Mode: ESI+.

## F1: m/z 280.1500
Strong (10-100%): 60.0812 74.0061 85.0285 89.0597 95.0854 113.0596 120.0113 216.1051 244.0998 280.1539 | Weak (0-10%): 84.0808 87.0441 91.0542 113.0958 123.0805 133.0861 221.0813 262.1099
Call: Low-mass fragments fit 133.0861 C6H13O3+, 123.0805 C8H11O+, 113.0958 C7H13O+, 113.0596 C6H9O2+, 95.0854 C7H11+, 89.0597 C4H9O2+, 87.0441 C4H7O2+, 85.0285 C4H5O2+, 84.0808 C5H10N+, 60.0812 C3H10N+. Often a marker: 89.0597 (polyethylene glycol unit), 85.0285 (the acylcarnitine marker); isomers are possible. No formula scored well. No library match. Retention 130 s.

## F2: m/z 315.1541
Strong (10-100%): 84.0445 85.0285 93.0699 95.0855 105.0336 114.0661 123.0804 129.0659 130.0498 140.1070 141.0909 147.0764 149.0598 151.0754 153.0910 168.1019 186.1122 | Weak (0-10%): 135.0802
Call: Likely formula C14H22N2O6 ([M+H]+, ion C14H23N2O6+). Class: Carboxylic acids and derivatives. Estimated probability 0.77. Retention 130 s.
Peak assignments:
- 186.1122 C9H16NO3+
- 168.1019 C9H14NO2+
- 153.0910 C9H13O2+
- 151.0754 C9H11O2+
- 149.0598 C9H9O2+
- 147.0764 C5H11N2O3+
- 141.0909 C8H13O2+
- 140.1070 C8H14NO+
- 135.0802 C9H11O+
- 130.0498 C5H8NO3+
- 129.0659 C5H9N2O2+
- 123.0804 C8H11O+
- 105.0336 C7H5O+
- 95.0855 C7H11+
- 93.0699 C7H9+
- 85.0285 C4H5O2+
- 84.0445 C4H6NO+

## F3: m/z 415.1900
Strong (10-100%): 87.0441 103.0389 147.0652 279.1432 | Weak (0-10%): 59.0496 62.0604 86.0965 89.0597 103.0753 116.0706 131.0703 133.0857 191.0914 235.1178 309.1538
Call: Low-mass fragments fit 147.0652 C6H11O4+, 133.0857 C6H13O3+, 103.0753 C5H11O2+, 103.0389 C4H7O3+, 89.0597 C4H9O2+, 87.0441 C4H7O2+, 59.0496 C3H7O+. No formula scored well. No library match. Retention 133 s.

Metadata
Species: Homo sapiens
Mass spectrometer: Q Exactive
Preparation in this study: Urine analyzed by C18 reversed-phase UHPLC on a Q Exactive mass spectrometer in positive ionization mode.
Clinical group: healthy
Material: urine
Method: C18 RP-UHPLC positive mode, Q Exactive
Study: SEED Grants - - Urine
